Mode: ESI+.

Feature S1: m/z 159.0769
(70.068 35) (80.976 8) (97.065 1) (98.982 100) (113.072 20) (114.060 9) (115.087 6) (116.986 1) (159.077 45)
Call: Tentative composition C6H11N2O3+. This scan alone may not settle the call. Some main peaks are unassigned, so the spectrum may be mixed. RT 18.0 min.

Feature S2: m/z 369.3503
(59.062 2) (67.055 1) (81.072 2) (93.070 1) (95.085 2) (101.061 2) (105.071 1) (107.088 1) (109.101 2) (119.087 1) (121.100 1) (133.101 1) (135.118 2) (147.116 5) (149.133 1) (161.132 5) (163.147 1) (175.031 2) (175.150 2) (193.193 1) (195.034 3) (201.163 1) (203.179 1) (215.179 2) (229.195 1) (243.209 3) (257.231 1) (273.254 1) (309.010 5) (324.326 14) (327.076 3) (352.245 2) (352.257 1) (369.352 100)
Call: Small ions: 149.133 C11H17+, 133.101 C10H13+, 119.087 C9H11+, 109.101 C8H13+, 105.071 C8H9+, 95.085 C7H11+, 93.070 C7H9+, 67.055 C5H7+. No formula scored well. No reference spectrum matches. RT 13.3 min.

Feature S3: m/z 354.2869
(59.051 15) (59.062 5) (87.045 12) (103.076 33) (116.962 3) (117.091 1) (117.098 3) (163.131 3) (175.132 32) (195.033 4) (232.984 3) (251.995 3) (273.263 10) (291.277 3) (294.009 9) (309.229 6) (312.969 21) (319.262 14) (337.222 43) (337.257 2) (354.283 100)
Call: Precursor loses C2H7N to 309.229. Small ions: 103.076 C5H11O2+, 87.045 C4H7O2+. No formula scored well. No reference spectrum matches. RT 15.8 min.

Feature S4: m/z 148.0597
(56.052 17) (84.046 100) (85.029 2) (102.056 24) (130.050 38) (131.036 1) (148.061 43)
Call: Precursor loses H2O to 130.050, CH2O2 to 102.056. Small ions: 130.050 C5H8NO3+, 102.056 C4H8NO2+. No formula scored well. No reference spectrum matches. RT 18.0 min.

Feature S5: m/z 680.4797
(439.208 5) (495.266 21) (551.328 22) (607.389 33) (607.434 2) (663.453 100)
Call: Likely Tris(2,4-di-tert-butylphenyl)phosphate, CC(C)(C)c1ccc(OP(=O)(Oc2ccc(C(C)(C)C)cc2C(C)(C)C)Oc2ccc(C(C)(C)C)cc2C(C)(C)C)c(C(C)(C)C)c1 or a close isomer (C42H63O4P, [M+NH4]+). RT 16.2 min.
Possible structures for C42H63O4P [M+NH4]+ (probability): 0.36 Tris(2,4-di-tert-butylphenyl)phosphate, CC(C)(C)c1ccc(OP(=O)(Oc2ccc(C(C)(C)C)cc2C(C)(C)C)Oc2ccc(C(C)(C)C)cc2C(C)(C)C)c(C(C)(C)C)c1; 0.04 tris(3,5-ditert-butylphenyl) phosphate, CC(C)(C)c1cc(OP(=O)(Oc2cc(C(C)(C)C)cc(C(C)(C)C)c2)Oc2cc(C(C)(C)C)cc(C(C)(C)C)c2)cc(C(C)(C)C)c1; 0.60 something else
Annotated peaks: m/z 495.266 C30H40O4P+; m/z 551.328 C34H48O4P+; m/z 607.389 C38H56O4P+ (C4H11N lost); m/z 663.453 C42H64O4P+ (NH3 lost)

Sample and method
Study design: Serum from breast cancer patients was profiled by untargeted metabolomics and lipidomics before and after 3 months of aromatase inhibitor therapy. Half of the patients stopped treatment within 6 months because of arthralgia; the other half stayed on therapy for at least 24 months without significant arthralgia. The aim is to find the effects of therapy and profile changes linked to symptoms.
Run type: pooled QC
Method: positive mode
Project: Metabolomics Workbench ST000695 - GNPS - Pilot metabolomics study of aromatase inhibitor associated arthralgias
